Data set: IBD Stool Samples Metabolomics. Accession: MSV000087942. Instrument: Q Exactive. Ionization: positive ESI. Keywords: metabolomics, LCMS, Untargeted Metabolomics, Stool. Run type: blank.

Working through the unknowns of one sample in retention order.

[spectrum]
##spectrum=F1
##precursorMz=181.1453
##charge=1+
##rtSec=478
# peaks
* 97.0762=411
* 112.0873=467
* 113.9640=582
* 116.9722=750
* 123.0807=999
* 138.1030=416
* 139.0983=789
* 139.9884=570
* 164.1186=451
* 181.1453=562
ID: Ion formula C9H17N4+; adduct and structure open. Another ion of the same compound would help confirm this. Estimated probability 0.92.
Fragment ions: 181.1453: C9H17N4+ (precursor) | 164.1186: C9H14N3+ (NH3 lost) | 139.0983: C6H11N4+ (C3H6 lost) | 138.1030: C7H12N3+ (C2H5N lost) | 112.0873: C5H10N3+ (C4H7N lost) | 97.0762: C5H9N2+ (C4H8N2 lost)

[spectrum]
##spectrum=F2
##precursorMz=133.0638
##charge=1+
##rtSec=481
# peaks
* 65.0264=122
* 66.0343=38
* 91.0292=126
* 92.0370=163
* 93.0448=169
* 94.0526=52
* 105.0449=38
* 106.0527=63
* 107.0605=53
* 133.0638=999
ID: Precursor loses HCN to 106.0527. Low-mass fragments fit 105.0449 C6H5N2+, 93.0448 C5H5N2+, 91.0292 C5H3N2+, 66.0343 C4H4N+. No formula scored well. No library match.

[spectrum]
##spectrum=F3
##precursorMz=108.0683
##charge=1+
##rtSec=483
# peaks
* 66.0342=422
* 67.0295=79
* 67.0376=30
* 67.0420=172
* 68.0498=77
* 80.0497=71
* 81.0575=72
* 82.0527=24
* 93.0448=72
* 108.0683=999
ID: Precursor loses HCN to 81.0575. Low-mass fragments fit 93.0448 C5H5N2+, 80.0497 C5H6N+, 68.0498 C4H6N+, 67.0295 C3H3N2+, 66.0342 C4H4N+. No formula scored well. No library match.

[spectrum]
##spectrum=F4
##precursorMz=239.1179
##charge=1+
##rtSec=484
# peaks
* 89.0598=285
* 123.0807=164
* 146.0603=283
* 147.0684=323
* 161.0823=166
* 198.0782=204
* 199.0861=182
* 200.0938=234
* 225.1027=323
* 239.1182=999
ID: Ion C15H15N2O+, likely [M+H]+ of C15H14N2O; structure open. This scan alone may not settle the call. Estimated probability 0.75.
Fragment ions: 239.1182: C15H15N2O+ (precursor) | 225.1027: C14H13N2O+ (CH2 lost) | 199.0861: C12H11N2O+ (C3H4 lost) | 198.0782: C12H10N2O+• | 147.0684: C9H9NO+• | 146.0603: C9H8NO+ (C6H7N lost) | 123.0807: C8H11O+

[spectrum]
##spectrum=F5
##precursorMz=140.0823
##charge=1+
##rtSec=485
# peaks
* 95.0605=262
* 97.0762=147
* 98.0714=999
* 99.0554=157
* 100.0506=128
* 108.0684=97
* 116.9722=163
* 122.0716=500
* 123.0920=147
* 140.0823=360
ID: Ion C6H10N3O+, likely [M+H]+ of C6H9N3O; structure open. Estimated probability 0.84.
Fragment ions: 140.0823: C6H10N3O+ (precursor) | 122.0716: C6H8N3+ (H2O lost) | 100.0506: C3H6N3O+ (C3H4 lost) | 99.0554: C4H7N2O+ (C2H3N lost) | 98.0714: C4H8N3+ (C2H2O lost) | 97.0762: C5H9N2+ (HNCO lost) | 95.0605: C5H7N2+ (CH3NO lost)

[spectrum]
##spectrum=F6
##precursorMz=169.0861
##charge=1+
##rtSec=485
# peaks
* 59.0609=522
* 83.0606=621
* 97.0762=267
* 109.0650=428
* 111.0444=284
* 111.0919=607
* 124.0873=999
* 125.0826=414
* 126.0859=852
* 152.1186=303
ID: Precursor loses C2H4O2 to 109.0650. Low-mass fragments fit 124.0873 C6H10N3+, 111.0919 C6H11N2+, 111.0444 C6H7O2+, 109.0650 C7H9O+, 97.0762 C5H9N2+, 59.0609 C2H7N2+. No formula scored well. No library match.

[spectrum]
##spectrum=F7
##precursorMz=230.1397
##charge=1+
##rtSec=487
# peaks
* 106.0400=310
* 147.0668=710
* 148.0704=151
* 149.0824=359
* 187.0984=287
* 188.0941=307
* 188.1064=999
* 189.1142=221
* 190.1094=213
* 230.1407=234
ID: Ion C12H16N5+, likely [M+H]+ of C12H15N5; structure open. This scan alone may not settle the call. Estimated probability 0.72.
Fragment ions: 230.1407: C12H16N5+ (precursor) | 189.1142: C10H13N4+ (C2H3N lost) | 188.1064: C10H12N4+• | 188.0941: C9H10N5+ (C3H6 lost) | 187.0984: C10H11N4+ (C2H5N lost) | 149.0824: C7H9N4+ (C5H7N lost) | 147.0668: C7H7N4+ (C5H9N lost) | 106.0400: C5H4N3+

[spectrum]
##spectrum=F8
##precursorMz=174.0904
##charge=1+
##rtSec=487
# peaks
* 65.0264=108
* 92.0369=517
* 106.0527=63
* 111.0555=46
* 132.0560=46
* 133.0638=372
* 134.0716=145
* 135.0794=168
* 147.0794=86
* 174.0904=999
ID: Precursor loses HCN to 147.0794. Low-mass fragments fit 134.0716 C7H8N3+, 132.0560 C7H6N3+. No formula scored well. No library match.
